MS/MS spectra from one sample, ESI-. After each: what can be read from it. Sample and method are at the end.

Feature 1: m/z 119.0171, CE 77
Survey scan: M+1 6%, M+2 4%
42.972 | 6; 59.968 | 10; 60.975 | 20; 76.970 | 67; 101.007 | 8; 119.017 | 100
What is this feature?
Tentative composition C4H7O2S-. Confidence 0.51. Retention time: 3.0 min.
Peak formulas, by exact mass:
  119.017 C4H7O2S- (precursor)
  101.007 C4H5OS- (H2O lost)
  76.970 CHO2S- (C3H6 lost)
  60.975 CHOS- (C3H6O lost)

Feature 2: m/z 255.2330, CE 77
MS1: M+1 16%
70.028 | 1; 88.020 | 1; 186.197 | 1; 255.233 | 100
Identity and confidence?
Composition C16H31O2-; not identified further. Retention time: 3.0 min.

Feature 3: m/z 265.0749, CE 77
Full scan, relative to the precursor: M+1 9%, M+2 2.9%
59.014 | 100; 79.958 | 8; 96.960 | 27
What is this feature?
Ion C10H17O6S-, likely [M-H]- of C10H18O6S; structure open. This scan alone may not settle the call. Confidence 0.73. Retention time: 3.0 min.
Peak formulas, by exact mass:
  96.960 HO4S-
  59.014 C2H3O2-

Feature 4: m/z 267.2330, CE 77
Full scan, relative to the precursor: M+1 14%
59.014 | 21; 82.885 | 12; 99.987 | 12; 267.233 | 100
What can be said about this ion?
Tentative composition C17H31O2-. Retention time: 3.0 min.

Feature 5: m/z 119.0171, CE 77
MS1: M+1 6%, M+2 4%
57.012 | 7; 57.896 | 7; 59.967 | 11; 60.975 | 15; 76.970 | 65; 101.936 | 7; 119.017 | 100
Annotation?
Tentative composition C4H7O2S-. Likely class: Sulfonyls. Confidence 0.51. Retention time: 3.0 min.
Peak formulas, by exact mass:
  119.017 C4H7O2S- (precursor)
  76.970 CHO2S- (C3H6 lost)
  60.975 CHOS- (C3H6O lost)

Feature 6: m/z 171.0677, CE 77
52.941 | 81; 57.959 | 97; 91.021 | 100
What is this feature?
Composition C9H7N4-; not identified further. This scan alone may not settle the call. The spectrum may be mixed. Retention time: 3.0 min.

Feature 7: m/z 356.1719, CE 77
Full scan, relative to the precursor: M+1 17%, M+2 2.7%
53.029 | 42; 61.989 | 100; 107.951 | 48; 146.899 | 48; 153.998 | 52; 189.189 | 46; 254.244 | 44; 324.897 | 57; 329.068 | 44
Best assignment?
Tentative composition C17H26NO7-. Much of the strong signal is not assigned to this ion. Retention time: 3.1 min.

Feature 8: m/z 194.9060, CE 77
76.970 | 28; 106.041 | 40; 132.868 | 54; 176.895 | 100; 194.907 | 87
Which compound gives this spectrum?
Reads as inorganic or metal-containing ion. This scan alone may not settle the call. Confidence 0.78. Retention time: 3.1 min.

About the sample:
Sample origin: Escherichia coli
MS platform: Thermo Orbitrap Exploris 240
Preparation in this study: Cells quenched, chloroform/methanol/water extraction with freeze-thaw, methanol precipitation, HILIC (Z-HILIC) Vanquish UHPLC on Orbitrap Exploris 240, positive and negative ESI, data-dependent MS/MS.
Run details: dose: 4x MIC; strain: clinical isolate; material: bacterial cell pellet; time: 2 h
Study: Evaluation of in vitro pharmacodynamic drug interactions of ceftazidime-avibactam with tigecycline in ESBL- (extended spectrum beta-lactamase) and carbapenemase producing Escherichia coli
